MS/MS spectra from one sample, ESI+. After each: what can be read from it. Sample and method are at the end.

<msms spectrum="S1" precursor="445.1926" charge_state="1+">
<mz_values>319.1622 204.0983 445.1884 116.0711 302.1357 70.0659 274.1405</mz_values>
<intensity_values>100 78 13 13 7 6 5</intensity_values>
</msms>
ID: C18H29N4O9+; most likely C18H28N4O9 as [M+H]+. No structure assigned. Estimated probability 0.77. RT = 98 s.
Peak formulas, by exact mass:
- 70.0659 = C4H8N+
- 116.0711 = C5H10NO2+
- 204.0983 = C7H14N3O4+
- 274.1405 = C11H20N3O5+ (loss of C7H9NO4)
- 302.1357 = C12H20N3O6+ (loss of C6H9NO3)
- 319.1622 = C12H23N4O6+ (loss of C6H6O3)

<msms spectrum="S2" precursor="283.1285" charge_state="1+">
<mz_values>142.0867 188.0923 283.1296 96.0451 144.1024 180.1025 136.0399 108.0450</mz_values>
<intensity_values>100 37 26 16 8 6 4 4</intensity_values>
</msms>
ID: Ion formula probably C13H19N2O5+. Estimated probability 0.63. RT = 98 s.
Peak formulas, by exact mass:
- 96.0451 = C5H6NO+ (loss of C8H13NO4)
- 108.0450 = C6H6NO+ (loss of C7H13NO4)
- 136.0399 = C7H6NO2+ (loss of C6H13NO3)
- 142.0867 = C7H12NO2+ (loss of C6H7NO3)
- 144.1024 = C7H14NO2+ (loss of C6H5NO3)
- 180.1025 = C10H14NO2+ (loss of C3H5NO3)
- 188.0923 = C8H14NO4+ (loss of C5H5NO)
- 283.1296 = C13H19N2O5+ precursor

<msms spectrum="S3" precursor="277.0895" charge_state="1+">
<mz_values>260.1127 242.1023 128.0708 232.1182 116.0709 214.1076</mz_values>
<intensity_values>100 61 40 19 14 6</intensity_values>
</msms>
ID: Composition C9H18NaO8+; not identified further. This ion alone may not settle the call. Some main peaks are unassigned, so the spectrum may be mixed. RT = 99 s

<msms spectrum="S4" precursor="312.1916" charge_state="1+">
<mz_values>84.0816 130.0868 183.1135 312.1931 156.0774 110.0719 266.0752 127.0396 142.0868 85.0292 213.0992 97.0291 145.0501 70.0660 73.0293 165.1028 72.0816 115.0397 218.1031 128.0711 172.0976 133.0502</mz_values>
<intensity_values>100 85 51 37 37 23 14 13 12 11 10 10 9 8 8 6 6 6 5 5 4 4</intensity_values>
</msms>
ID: Ion formula probably C15H26N3O4+. Estimated probability 0.56. RT = 99 s.
Peak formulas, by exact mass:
- 70.0660 = C4H8N+
- 72.0816 = C4H10N+
- 73.0293 = C3H5O2+
- 84.0816 = C5H10N+
- 85.0292 = C4H5O2+
- 97.0291 = C5H5O2+
- 110.0719 = C5H8N3+
- 115.0397 = C5H7O3+ (loss of C10H19N3O)
- 127.0396 = C6H7O3+ (loss of C9H19N3O)
- 128.0711 = C6H10NO2+ (loss of C9H16N2O2)
- 130.0868 = C6H12NO2+ (loss of C9H14N2O2)
- 133.0502 = C5H9O4+ (loss of C10H17N3)
- 142.0868 = C7H12NO2+ (loss of C8H14N2O2)
- 145.0501 = C6H9O4+ (loss of C9H17N3)
- 156.0774 = C6H10N3O2+ (loss of C9H16O2)
- 165.1028 = C9H13N2O+ (loss of C6H13NO3)
- 172.0976 = C8H14NO3+ (loss of C7H12N2O)
- 183.1135 = C9H15N2O2+ (loss of C6H11NO2)
- 312.1931 = C15H26N3O4+ precursor

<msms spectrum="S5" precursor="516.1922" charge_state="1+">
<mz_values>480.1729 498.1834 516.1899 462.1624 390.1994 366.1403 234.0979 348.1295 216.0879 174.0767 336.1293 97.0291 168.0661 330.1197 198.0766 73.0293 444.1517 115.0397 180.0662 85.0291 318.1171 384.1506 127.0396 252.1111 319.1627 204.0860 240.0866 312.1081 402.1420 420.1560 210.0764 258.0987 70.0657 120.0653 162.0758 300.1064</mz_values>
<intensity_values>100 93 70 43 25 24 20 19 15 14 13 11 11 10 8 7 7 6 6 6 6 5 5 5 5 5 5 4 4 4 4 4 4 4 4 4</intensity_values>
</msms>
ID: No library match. No confident formula. Losses from the precursor: H2O to 498.1834, 2 H2O to 480.1729, 3 H2O to 462.1624, C6H12O6 to 336.1293. Small ions: 168.0661 C8H10NO3+, 127.0396 C6H7O3+, 115.0397 C5H7O3+, 97.0291 C5H5O2+, 85.0291 C4H5O2+, 73.0293 C3H5O2+. RT = 99 s

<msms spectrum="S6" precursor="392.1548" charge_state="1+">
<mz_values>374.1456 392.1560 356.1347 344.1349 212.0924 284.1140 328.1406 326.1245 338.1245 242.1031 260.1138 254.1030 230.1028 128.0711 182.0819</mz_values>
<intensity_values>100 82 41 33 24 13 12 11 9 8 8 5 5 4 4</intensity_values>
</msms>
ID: Ion formula probably C16H26NO10+. This scan alone may not settle the call. Estimated probability 0.78. RT = 99 s.
Peak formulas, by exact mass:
- 128.0711 = C6H10NO2+
- 182.0819 = C9H12NO3+
- 212.0924 = C10H14NO4+ (loss of C6H12O6)
- 230.1028 = C10H16NO5+ (loss of C6H10O5)
- 242.1031 = C11H16NO5+ (loss of C5H10O5)
- 254.1030 = C12H16NO5+ (loss of C4H10O5)
- 260.1138 = C11H18NO6+ (loss of C5H8O4)
- 284.1140 = C13H18NO6+ (loss of C3H8O4)
- 326.1245 = C15H20NO7+ (loss of CH6O3)
- 328.1406 = C15H22NO7+ (loss of CH2O2 + H2O)
- 338.1245 = C16H20NO7+ (loss of 3 H2O)
- 344.1349 = C15H22NO8+ (loss of CH4O2)
- 356.1347 = C16H22NO8+ (loss of 2 H2O)
- 374.1456 = C16H24NO9+ (loss of H2O)
- 392.1560 = C16H26NO10+ precursor

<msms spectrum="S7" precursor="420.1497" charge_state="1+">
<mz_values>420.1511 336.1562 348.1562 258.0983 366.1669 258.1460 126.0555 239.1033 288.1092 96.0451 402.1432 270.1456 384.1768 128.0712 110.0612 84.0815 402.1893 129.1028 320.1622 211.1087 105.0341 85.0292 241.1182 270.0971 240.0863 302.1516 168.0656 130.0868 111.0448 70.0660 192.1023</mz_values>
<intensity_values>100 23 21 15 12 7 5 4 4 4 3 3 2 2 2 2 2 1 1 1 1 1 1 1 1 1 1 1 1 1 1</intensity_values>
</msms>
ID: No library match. No confident formula. Losses from the precursor: C5H8O4 to 288.1092, C6H10O5 to 258.0983, C12H20O10 to 96.0451. Small ions: 130.0868 C6H12NO2+, 129.1028 C6H13N2O+, 128.0712 C6H10NO2+, 126.0555 C6H8NO2+, 110.0612 C6H8NO+, 96.0451 C5H6NO+, 85.0292 C4H5O2+, 84.0815 C5H10N+. RT = 99 s

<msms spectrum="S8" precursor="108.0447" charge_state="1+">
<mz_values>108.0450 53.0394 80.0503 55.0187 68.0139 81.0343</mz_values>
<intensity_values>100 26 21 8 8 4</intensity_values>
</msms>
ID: Ion formula probably C6H6NO+. Estimated probability 0.86. RT = 99 s.
Chance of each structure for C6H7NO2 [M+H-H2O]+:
- 17% 3-amino-4-hydroxycyclohexa-2,5-dien-1-one, NC1=CC(=O)C=CC1O
- 7% 6-(hydroxymethyl)pyridin-3-ol, OCc1ccc(O)cn1
- 5% 2-(hydroxymethyl)-3H-pyridin-4-one, O=C1C=CN=C(CO)C1
- 71% something else
Peak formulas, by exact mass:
- 53.0394 = C4H5+ (loss of C2HNO)
- 55.0187 = C3H3O+ (loss of C3H3N)
- 68.0139 = C3H2NO+ (loss of C3H4)
- 80.0503 = C5H6N+ (loss of CO)
- 81.0343 = C5H5O+ (loss of HCN)
- 108.0450 = C6H6NO+ precursor

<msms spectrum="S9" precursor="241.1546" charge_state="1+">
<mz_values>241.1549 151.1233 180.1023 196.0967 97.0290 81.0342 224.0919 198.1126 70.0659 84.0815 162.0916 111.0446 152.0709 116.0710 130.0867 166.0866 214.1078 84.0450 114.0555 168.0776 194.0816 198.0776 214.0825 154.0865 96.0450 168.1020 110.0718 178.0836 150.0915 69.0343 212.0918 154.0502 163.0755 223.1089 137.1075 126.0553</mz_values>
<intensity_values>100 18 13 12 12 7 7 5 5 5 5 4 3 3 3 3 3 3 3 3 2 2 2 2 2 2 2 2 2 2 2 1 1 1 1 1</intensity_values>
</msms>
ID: Ion formula probably C12H21N2O3+. Estimated probability 0.72. RT = 99 s.
Peak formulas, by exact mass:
- 69.0343 = C4H5O+ (loss of C8H16N2O2)
- 70.0659 = C4H8N+ (loss of C8H13NO3)
- 81.0342 = C5H5O+ (loss of C7H16N2O2)
- 84.0450 = C4H6NO+ (loss of C8H15NO2)
- 84.0815 = C5H10N+ (loss of C7H11NO3)
- 96.0450 = C5H6NO+ (loss of C7H15NO2)
- 97.0290 = C5H5O2+ (loss of C7H16N2O)
- 111.0446 = C6H7O2+ (loss of C6H14N2O)
- 114.0555 = C5H8NO2+ (loss of C7H13NO)
- 116.0710 = C5H10NO2+ (loss of C7H11NO)
- 126.0553 = C6H8NO2+ (loss of C6H13NO)
- 130.0867 = C6H12NO2+ (loss of C6H9NO)
- 137.1075 = C8H13N2+ (loss of C4H8O3)
- 150.0915 = C9H12NO+ (loss of C3H9NO2)
- 151.1233 = C9H15N2+ (loss of C3H6O3)
- 152.0709 = C8H10NO2+ (loss of C4H11NO)
- 154.0502 = C7H8NO3+ (loss of C5H13N)
- 154.0865 = C8H12NO2+ (loss of C4H9NO)
- 162.0916 = C10H12NO+ (loss of C2H9NO2)
- 163.0755 = C10H11O2+ (loss of C2H10N2O)
- 166.0866 = C9H12NO2+ (loss of C3H9NO)
- 168.1020 = C9H14NO2+ (loss of C3H7NO)
- 180.1023 = C10H14NO2+ (loss of C2H7NO)
- 198.1126 = C10H16NO3+ (loss of C2H5N)
- 241.1549 = C12H21N2O3+ precursor

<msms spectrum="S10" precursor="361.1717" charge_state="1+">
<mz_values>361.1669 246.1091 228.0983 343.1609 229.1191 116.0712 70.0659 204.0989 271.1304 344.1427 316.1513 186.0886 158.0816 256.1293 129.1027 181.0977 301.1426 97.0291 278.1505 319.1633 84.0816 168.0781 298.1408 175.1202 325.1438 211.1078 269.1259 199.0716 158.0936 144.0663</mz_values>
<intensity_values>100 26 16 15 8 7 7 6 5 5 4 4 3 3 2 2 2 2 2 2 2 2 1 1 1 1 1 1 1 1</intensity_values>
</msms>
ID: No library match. No confident formula. Losses from the precursor: CH3NO to 316.1513. Small ions: 158.0816 C7H12NO3+, 129.1027 C6H13N2O+, 116.0712 C5H10NO2+, 97.0291 C5H5O2+, 84.0816 C5H10N+, 70.0659 C4H8N+. Commonly read as 70.0659 (proline immonium), though other structures fit. RT = 100 s

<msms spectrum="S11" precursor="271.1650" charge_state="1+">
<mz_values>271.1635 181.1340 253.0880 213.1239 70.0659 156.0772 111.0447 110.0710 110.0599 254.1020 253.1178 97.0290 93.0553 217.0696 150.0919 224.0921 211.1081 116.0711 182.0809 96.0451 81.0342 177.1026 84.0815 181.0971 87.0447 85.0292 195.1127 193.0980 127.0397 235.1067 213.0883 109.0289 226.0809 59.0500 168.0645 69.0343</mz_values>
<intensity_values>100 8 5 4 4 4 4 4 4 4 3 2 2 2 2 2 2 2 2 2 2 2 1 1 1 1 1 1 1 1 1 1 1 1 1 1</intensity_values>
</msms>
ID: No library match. No confident formula. Small ions: 150.0919 C9H12NO+, 127.0397 C6H7O3+, 116.0711 C5H10NO2+, 111.0447 C6H7O2+, 109.0289 C6H5O2+, 97.0290 C5H5O2+, 96.0451 C5H6NO+, 93.0553 C3H9O3+, 87.0447 C4H7O2+, 85.0292 C4H5O2+, 84.0815 C5H10N+, 81.0342 C5H5O+, 70.0659 C4H8N+, 69.0343 C4H5O+, 59.0500 C3H7O+. Commonly read as 84.0815 (lysine or pipecolate immonium), 70.0659 (proline immonium), though other structures fit. RT = 100 s

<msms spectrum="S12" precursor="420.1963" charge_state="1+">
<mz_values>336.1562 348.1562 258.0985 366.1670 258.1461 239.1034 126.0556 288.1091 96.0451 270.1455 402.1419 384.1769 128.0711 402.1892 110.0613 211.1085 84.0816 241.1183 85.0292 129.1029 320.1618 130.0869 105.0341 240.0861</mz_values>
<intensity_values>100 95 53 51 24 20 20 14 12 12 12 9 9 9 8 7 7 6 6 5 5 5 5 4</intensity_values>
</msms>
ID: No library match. No confident formula. Losses from the precursor: 3 H2O to 366.1670. Small ions: 129.1029 C6H13N2O+, 128.0711 C6H10NO2+, 126.0556 C6H8NO2+, 96.0451 C5H6NO+, 85.0292 C4H5O2+, 84.0816 C5H10N+. RT = 100 s

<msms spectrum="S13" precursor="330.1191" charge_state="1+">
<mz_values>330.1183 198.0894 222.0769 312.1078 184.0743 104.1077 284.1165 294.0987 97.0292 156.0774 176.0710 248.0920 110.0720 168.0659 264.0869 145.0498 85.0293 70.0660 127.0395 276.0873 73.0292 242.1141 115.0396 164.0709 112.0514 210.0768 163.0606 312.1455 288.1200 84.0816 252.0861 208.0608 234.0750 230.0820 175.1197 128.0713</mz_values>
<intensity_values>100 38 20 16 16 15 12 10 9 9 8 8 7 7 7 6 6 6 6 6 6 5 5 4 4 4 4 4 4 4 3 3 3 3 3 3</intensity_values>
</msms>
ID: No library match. No confident formula. Losses from the precursor: 2 H2O to 294.0987, C8H13NO5 to 127.0395. Small ions: 156.0774 C6H10N3O2+, 128.0713 C6H10NO2+, 127.0395 C6H7O3+, 115.0396 C5H7O3+, 112.0514 C4H6N3O+, 110.0720 C5H8N3+, 104.1077 C5H14NO+, 97.0292 C5H5O2+, 85.0293 C4H5O2+, 84.0816 C5H10N+, 73.0292 C3H5O2+, 70.0660 C4H8N+. Commonly read as 110.0720 (histidine immonium), 104.1077 (choline), 70.0660 (proline immonium), though other structures fit. RT = 100 s

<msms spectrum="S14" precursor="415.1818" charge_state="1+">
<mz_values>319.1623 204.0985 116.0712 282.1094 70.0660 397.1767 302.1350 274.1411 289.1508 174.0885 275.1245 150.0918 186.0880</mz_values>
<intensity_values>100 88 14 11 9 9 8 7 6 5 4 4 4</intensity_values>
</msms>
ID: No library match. Ranked ion formulas (unconfirmed): C17H27N4O8+ (95% of fragment height). Small ions: 116.0712 C5H10NO2+, 70.0660 C4H8N+. RT = 100 s

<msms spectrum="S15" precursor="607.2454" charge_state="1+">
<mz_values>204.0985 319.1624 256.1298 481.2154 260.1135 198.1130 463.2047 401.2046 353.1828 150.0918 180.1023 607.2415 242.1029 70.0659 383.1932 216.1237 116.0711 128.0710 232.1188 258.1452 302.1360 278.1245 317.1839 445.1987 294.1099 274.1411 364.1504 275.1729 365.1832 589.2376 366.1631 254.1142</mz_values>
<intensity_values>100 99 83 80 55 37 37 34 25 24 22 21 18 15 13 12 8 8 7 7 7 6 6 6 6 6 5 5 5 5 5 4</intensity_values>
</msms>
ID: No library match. Ranked ion formulas (unconfirmed): C24H39N4O14+ (100% of fragment height). The first would be C24H38N4O14 as [M+H]+. Under C24H39N4O14+: fragments: 589.2376 C24H37N4O13+, 481.2154 C18H33N4O11+, 445.1987 C23H29N2O7+, 319.1624 C12H23N4O6+, 317.1839 C13H25N4O5+, 302.1360 C12H20N3O6+, 294.1099 C13H16N3O5+, 278.1245 C11H20NO7+, 275.1729 C11H23N4O4+, 274.1411 C11H20N3O5+, 260.1135 C11H18NO6+, 258.1452 C11H20N3O4+, 256.1298 C11H18N3O4+, 254.1142 C11H16N3O4+, 242.1029 C11H16NO5+, 232.1188 C10H18NO5+, 216.1237 C10H18NO4+, 204.0985 C7H14N3O4+, 198.1130 C10H16NO3+, 180.1023 C10H14NO2+, 150.0918 C9H12NO+, 128.0710 C6H10NO2+, 116.0711 C5H10NO2+, 70.0659 C4H8N+. RT = 100 s

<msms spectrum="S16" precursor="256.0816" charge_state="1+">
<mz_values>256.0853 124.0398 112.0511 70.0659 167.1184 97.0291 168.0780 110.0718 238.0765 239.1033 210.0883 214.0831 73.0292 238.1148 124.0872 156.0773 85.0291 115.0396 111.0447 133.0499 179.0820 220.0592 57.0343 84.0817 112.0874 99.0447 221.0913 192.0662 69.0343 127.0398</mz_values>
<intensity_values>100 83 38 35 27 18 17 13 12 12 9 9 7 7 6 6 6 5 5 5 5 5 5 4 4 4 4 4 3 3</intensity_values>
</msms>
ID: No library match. No confident formula. Losses from the precursor: C5H8O4 to 124.0398. Small ions: 124.0872 C6H10N3+, 124.0398 C6H6NO2+, 115.0396 C5H7O3+, 112.0511 C4H6N3O+, 111.0447 C6H7O2+, 110.0718 C5H8N3+, 97.0291 C5H5O2+, 85.0291 C4H5O2+, 84.0817 C5H10N+, 73.0292 C3H5O2+, 70.0659 C4H8N+, 57.0343 C3H5O+. Commonly read as 110.0718 (histidine immonium), 70.0659 (proline immonium), though other structures fit. RT = 100 s

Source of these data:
Source given for the study: cereal vinegar sediment (food)
MS platform: Q Exactive HF-X
Preparation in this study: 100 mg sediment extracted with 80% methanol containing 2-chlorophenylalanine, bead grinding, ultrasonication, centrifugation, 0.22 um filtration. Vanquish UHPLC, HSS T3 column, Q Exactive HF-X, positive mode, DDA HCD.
Material: cereal vinegar sediment
Extract: 80% methanol
Method: positive mode, HSS T3, Q Exactive HF-X
Dataset: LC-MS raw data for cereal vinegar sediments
Keywords: cereal vinegar sediment, LC-MS
